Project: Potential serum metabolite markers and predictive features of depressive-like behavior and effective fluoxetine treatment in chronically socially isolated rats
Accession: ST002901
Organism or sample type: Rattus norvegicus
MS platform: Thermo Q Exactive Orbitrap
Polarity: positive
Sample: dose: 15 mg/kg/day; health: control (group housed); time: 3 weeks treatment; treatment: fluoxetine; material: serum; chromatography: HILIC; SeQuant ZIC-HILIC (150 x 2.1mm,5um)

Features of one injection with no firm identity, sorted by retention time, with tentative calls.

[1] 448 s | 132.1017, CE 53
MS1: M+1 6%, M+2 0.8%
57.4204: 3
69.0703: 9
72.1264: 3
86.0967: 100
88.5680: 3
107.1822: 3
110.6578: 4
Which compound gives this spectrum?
C6H14NO2+; most likely C6H13NO2 as [M+H]+. No structure assigned.
Candidates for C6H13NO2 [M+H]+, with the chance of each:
  Isoleucine, CCC(C)C(N)C(=O)O (0.30)
  Leucine, CC(C)CC(N)C(=O)O (0.15)
  Norleucine, CCCCC(N)C(=O)O (0.04)
  not listed (0.51)

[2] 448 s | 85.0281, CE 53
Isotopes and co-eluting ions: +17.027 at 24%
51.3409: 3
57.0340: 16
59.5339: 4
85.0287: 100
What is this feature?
Ion formula C4H5O2+; adduct and structure open. This scan alone may not settle the call.
Candidates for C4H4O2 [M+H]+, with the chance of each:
  2(5H)-Furanone, O=C1C=CCO1 (0.08)
  3-methylcyclopropane-1,2-dione, CC1C(=O)C1=O (0.05)
  not listed (0.87)

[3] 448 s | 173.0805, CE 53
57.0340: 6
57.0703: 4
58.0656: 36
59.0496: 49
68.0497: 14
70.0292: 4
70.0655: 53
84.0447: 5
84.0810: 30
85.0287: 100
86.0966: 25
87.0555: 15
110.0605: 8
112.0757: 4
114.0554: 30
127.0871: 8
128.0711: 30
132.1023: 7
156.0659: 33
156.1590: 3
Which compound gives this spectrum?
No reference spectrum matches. Formula: undetermined. The spectrum may be mixed.

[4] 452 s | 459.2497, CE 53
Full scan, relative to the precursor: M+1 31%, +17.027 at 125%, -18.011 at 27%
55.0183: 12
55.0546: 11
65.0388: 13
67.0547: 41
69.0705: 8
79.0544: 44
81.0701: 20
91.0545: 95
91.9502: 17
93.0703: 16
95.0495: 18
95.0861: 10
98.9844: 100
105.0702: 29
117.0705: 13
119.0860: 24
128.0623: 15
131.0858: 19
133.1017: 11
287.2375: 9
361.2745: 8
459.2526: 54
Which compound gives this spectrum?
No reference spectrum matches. Tentative formulas, best first: C23H40O7P+ 0.74; C28H36NaO4+ 0.10. Top candidate: [M+H]+ of C23H39O7P. Under C23H40O7P+: fragments: 98.9844 H4O4P+, 91.0545 C7H7+.

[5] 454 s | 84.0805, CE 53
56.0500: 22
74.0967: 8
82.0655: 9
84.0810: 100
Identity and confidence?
C5H10N+; most likely C5H9N as [M+H]+. No structure assigned. The spectrum may be mixed.
Candidates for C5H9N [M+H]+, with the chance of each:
  Pentanenitrile, CCCCC#N (0.17)
  1-ethenyl-2-methylaziridine, C=CN1CC1C (0.03)
  not listed (0.80)

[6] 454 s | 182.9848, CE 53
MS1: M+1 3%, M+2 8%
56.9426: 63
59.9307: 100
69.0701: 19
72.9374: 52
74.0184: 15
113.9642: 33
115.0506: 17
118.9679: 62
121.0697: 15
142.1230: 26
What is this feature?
Reads as inorganic or metal-containing ion.

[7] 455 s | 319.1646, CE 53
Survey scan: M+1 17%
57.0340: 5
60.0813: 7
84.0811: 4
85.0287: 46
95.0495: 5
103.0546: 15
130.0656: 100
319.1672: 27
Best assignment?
Peaks explained: 130.0656 C9H8N+, 103.0546 C8H7+, 95.0495 C6H7O+, 85.0287 C4H5O2+, 60.0813 C3H10N+, 57.0340 C3H5O+. Tentatively C[N+](C)(C)CC(CC(=O)[O-])OC(=O)Cc1c[nH]c2ccccc12 (C17H22N2O4, [M+H]+).
Candidates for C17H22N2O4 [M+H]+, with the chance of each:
  C[N+](C)(C)CC(CC(=O)[O-])OC(=O)Cc1c[nH]c2ccccc12 (0.60)
  C[N+](C)(C)CC(CC(=O)[O-])OC(=O)Cn1ccc2ccccc21 (in silico) (0.04)
  not listed (0.36)

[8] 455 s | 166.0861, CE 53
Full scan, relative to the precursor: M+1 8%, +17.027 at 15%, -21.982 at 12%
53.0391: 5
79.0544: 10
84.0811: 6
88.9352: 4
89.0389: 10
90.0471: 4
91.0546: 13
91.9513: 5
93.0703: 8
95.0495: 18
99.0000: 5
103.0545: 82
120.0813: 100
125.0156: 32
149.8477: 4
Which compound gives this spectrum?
Main product ions: 120.0813 C8H10N+, 103.0545 C8H7+, 95.0495 C6H7O+, 91.0546 C7H7+, 89.0389 C7H5+, 79.0544 C6H7+. [M+H]+ of C9H11NO2; probably Phenylalanine, NC(Cc1ccccc1)C(=O)O or a near isomer.
Candidates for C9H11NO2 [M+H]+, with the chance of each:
  Phenylalanine, NC(Cc1ccccc1)C(=O)O (0.46)
  not listed (0.54)

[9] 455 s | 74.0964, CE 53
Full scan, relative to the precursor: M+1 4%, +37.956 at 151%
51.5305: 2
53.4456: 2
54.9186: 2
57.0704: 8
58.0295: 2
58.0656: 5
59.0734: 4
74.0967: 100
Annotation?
Fragments: 58.0656 C3H8N+, 57.0704 C4H9+. C4H12N+; most likely C4H11N as [M+H]+. No structure assigned. Likely class: Organonitrogen compounds.
Candidates, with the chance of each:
  N-Butylamine, CCCCN as [M+H]+ (0.11)
  Tetramethylammonium, C[N+](C)(C)C as [M]+ (0.07)
  Sec-Butylamine, CCC(C)N as [M+H]+ (0.07)
  N,N-Dimethylethylamine, CCN(C)C as [M+H]+ (0.05)
  Diethylamine, CCNCC as [M+H]+ (0.05)
  not listed (0.65)

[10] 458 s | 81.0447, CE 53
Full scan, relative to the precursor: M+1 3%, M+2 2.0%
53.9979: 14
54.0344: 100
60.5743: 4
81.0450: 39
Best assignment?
C4H5N2+; most likely C4H4N2 as [M+H]+. No structure assigned.
Candidates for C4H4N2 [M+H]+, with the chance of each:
  Pyrimidine, c1cncnc1 (0.29)
  Pyridazine, c1ccnnc1 (0.07)
  Pyrazine, c1cnccn1 (0.07)
  not listed (0.57)

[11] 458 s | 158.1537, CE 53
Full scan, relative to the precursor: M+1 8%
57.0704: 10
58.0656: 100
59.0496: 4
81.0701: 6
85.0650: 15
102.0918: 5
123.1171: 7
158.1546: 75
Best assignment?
Fragments: 123.1171 C9H15+, 102.0918 C5H12NO+, 85.0650 C5H9O+, 81.0701 C6H9+, 58.0656 C3H8N+, 57.0704 C4H9+. [M+H]+ of C9H19NO, probably 2,2,6,6-Tetramethyl-4-piperidinol, CC1(C)CC(O)CC(C)(C)N1.
Candidates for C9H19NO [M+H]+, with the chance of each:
  2,2,6,6-Tetramethyl-4-piperidinol, CC1(C)CC(O)CC(C)(C)N1 (0.76)
  not listed (0.24)

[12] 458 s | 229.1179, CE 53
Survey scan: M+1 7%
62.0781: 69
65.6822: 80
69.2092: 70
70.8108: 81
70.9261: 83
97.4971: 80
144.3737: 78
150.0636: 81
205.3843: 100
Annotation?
Best ion formula, uncertain: C10H17N2O4+. This scan alone may not settle the call. Much of the strong signal is not assigned to this ion.

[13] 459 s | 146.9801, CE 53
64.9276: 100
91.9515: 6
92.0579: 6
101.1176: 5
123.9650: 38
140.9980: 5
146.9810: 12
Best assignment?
Reads as inorganic or metal-containing ion.

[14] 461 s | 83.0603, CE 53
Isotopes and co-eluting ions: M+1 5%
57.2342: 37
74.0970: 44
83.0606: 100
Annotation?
Ion formula C4H7N2+; adduct and structure open. This scan alone may not settle the call.

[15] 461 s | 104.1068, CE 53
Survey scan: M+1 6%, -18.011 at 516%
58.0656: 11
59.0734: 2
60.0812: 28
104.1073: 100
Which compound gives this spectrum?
Fragment formulas: 60.0812 C3H10N+, 58.0656 C3H8N+. Tentatively Choline, C[N+](C)(C)CCO or a related isomer (C5H14NO, [M]+).
Candidates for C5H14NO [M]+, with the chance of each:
  Choline, C[N+](C)(C)CCO (0.47)
  not listed (0.53)

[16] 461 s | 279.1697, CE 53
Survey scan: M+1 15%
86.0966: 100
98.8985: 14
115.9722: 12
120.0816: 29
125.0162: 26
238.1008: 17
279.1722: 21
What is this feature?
Fragment formulas: 120.0816 C8H10N+, 86.0966 C5H12N+. C15H23N2O3+; most likely C15H22N2O3 as [M+H]+. No structure assigned. Likely class: Carboxylic acids and derivatives.
Candidates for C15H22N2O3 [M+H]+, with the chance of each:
  H-Leu-Phe-OH, CC(C)CC(N)C(=O)NC(Cc1ccccc1)C(=O)O (0.07)
  H-Ile-Phe, CCC(C)C(N)C(=O)NC(Cc1ccccc1)C(=O)O (0.03)
  not listed (0.90)

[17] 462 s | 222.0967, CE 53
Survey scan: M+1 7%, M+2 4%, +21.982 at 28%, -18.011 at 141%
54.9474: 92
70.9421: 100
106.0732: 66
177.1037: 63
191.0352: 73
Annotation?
Best ion formula, uncertain: C8H16NO6+. This scan alone may not settle the call. Much of the strong signal is not assigned to this ion.

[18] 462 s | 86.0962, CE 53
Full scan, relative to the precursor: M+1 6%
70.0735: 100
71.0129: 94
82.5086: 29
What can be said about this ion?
Ion formula C5H12N+; adduct and structure open. This scan alone may not settle the call. Much of the strong signal is not assigned to this ion.

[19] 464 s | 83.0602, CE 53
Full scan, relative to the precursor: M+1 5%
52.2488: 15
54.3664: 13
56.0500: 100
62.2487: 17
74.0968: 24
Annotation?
C4H7N2+; most likely C4H6N2 as [M+H]+. No structure assigned.
Candidates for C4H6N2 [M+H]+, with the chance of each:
  Fomepizole, Cc1cn[nH]c1 (0.21)
  4-methylimidazole, Cc1cnc[nH]1 (0.07)
  not listed (0.72)

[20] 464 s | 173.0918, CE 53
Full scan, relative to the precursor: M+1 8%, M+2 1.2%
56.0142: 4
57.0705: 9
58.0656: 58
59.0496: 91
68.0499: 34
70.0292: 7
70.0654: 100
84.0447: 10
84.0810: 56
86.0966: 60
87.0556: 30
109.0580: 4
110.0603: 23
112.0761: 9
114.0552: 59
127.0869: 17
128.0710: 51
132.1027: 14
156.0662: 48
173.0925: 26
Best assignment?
Fragments: 114.0552 C5H8NO2+, 86.0966 C5H12N+, 70.0654 C4H8N+, 59.0496 C3H7O+. Tentatively prop-2-enyl (2S)-2,4-diamino-4-oxobutanoate, C=CCOC(=O)C(N)CC(N)=O (C7H12N2O3, [M+H]+).
Candidates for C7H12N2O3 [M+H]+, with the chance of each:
  prop-2-enyl (2S)-2,4-diamino-4-oxobutanoate, C=CCOC(=O)C(N)CC(N)=O (0.54)
  4-amino-4-oxo-2-(prop-2-enylamino)butanoic acid, C=CCNC(CC(N)=O)C(=O)O (0.04)
  not listed (0.42)

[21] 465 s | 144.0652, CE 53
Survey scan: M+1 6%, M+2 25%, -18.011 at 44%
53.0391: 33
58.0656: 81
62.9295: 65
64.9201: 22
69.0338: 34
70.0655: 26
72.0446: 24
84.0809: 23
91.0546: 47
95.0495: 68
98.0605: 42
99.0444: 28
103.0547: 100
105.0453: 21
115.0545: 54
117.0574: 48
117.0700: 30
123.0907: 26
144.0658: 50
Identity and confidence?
Fragments: 98.0605 C5H8NO+, 69.0338 C4H5O+, 58.0656 C3H8N+, 53.0391 C4H5+. Best ion formula, uncertain: C6H10NO3+.

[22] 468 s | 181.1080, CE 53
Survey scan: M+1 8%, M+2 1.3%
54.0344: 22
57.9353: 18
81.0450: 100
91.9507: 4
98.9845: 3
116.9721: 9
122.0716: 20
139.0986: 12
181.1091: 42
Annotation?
Fragments: 139.0986 C6H11N4+, 122.0716 C6H8N3+, 81.0450 C4H5N2+, 54.0344 C3H4N+. Tentatively N-[(4-amino-2-methylpyrimidin-5-yl)methyl]acetamide, CC(=O)NCc1cnc(C)nc1N (C8H12N4O, [M+H]+).
Candidates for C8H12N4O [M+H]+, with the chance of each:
  N-[(4-amino-2-methylpyrimidin-5-yl)methyl]acetamide, CC(=O)NCc1cnc(C)nc1N (0.68)
  not listed (0.32)
